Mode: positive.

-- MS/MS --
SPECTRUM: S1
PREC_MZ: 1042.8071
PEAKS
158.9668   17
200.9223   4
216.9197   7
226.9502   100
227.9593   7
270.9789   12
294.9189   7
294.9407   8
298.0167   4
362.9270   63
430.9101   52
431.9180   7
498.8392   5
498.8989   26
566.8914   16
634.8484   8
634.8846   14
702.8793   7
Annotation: Likely salt cluster ion: C15H11O26F6Na14+. RT = 705 s

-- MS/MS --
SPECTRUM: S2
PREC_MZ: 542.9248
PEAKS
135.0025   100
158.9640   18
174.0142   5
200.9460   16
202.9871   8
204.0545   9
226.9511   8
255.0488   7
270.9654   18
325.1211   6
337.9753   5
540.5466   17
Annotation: Likely inorganic or metal-containing ion. This scan alone may not settle the call. RT = 711 s

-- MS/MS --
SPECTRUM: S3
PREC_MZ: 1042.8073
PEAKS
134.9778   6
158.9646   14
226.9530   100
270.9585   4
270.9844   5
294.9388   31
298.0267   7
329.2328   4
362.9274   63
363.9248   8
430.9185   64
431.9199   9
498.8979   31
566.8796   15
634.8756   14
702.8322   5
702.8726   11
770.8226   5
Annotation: Likely salt cluster ion: C15H11O26F6Na14+. RT = 707 s

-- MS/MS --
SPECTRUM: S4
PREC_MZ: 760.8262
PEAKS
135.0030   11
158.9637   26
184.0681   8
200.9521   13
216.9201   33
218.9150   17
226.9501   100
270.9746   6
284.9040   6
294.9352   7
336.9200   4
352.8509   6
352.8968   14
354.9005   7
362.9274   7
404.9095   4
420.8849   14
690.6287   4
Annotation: Likely salt cluster ion: C10H10O20ClNa12+. RT = 726 s

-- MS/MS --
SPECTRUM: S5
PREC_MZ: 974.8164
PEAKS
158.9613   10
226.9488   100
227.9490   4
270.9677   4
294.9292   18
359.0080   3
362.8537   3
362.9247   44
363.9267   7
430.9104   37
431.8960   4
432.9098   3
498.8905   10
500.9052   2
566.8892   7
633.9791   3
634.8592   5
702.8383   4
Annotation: Likely salt cluster ion: C14H14O28Na15+. RT = 719 s

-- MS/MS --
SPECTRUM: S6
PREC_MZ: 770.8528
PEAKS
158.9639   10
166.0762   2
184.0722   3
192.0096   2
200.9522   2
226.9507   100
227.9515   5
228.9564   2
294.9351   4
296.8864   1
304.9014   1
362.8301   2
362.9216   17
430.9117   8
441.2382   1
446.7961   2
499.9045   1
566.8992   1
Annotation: Likely salt cluster ion: C11H7O18F6Na10+. This scan alone may not settle the call. RT = 738 s

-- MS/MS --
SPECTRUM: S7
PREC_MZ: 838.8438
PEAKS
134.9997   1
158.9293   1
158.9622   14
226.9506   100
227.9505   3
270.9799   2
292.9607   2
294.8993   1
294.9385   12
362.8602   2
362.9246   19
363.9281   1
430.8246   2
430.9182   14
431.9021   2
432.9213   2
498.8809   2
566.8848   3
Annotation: Likely salt cluster ion: C12H8O20F6Na11+. RT = 713 s

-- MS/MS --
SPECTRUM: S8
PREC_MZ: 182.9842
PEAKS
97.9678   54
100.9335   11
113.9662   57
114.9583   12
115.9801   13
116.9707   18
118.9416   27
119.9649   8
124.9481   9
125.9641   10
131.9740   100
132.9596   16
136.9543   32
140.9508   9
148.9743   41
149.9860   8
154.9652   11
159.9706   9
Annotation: Likely inorganic or metal-containing ion. RT = 755 s

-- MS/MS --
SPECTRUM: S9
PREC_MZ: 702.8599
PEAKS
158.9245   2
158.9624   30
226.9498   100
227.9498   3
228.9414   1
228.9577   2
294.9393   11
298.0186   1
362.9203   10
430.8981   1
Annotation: Likely salt cluster ion: C7H14O21P2Na9+. This scan alone may not settle the call. RT = 718 s

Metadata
Source given for the study: animalia
Instrument: maXis
Preparation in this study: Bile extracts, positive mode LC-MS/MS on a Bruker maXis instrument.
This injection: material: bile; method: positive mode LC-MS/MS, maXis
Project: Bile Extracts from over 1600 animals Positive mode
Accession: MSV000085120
